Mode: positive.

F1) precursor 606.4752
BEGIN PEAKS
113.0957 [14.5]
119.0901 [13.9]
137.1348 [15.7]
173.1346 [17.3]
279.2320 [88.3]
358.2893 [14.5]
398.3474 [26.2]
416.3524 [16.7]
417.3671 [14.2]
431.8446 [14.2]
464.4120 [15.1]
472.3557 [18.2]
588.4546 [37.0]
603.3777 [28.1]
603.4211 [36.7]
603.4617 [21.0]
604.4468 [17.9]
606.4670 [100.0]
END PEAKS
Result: Fragments with one fitting formula: 113.0957 C7H13O+. Formula: undetermined. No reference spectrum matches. Eluted at 10.0 min.

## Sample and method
Organism or sample type: Mus musculus
Instrument: maXis
Preparation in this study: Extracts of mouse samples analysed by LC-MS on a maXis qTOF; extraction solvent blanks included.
Run details: genotype: Cd8a knockout; model: STAM
Data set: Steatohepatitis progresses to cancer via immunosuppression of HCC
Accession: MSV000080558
